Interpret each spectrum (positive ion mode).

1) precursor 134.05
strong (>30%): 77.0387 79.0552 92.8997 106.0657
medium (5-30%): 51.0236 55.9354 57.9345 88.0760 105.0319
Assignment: Likely inorganic or metal-containing ion. A better scan would help confirm this. Estimated probability 0.78. It comes off at 327 s.

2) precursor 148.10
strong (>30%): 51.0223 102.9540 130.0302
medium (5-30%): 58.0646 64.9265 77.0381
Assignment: Likely inorganic or metal-containing ion. A better scan would help confirm this. Estimated probability 0.78. It comes off at 327 s.

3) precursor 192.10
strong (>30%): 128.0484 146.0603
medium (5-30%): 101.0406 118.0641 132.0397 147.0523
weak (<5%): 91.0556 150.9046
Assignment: Likely inorganic or metal-containing ion. A better scan would help confirm this. Estimated probability 0.78. It comes off at 327 s.

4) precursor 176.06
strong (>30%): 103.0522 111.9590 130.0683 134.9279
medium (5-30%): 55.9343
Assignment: Likely inorganic or metal-containing ion. A better scan would help confirm this. Estimated probability 0.78. It comes off at 327 s.

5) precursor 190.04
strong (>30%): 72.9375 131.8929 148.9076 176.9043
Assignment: Likely inorganic or metal-containing ion. A better scan would help confirm this. Estimated probability 0.78. It comes off at 327 s.

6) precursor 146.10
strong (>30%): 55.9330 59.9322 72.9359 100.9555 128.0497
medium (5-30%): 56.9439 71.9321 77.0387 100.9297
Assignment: Likely inorganic or metal-containing ion. A better scan would help confirm this. Estimated probability 0.78. It comes off at 327 s.

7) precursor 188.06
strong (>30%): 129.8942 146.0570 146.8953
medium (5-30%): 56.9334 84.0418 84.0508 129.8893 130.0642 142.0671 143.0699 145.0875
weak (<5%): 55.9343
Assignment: Likely inorganic or metal-containing ion. A better scan would help confirm this. Estimated probability 0.78. It comes off at 327 s.

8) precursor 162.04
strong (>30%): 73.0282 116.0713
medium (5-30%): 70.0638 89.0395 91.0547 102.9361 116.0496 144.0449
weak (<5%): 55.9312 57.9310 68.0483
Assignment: Low-mass fragments fit 73.0282 C3H5O2+. It comes off at 327 s.

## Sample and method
Organism or sample type: Mus musculus
Acquired on: ABI Sciex 5600 TripleTOF
Preparation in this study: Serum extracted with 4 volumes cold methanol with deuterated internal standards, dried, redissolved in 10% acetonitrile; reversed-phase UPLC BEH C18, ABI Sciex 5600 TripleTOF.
Genotype: Ahr heterozygous (Ahr+/-)
Treatment: none (chow diet)
Material: serum
Run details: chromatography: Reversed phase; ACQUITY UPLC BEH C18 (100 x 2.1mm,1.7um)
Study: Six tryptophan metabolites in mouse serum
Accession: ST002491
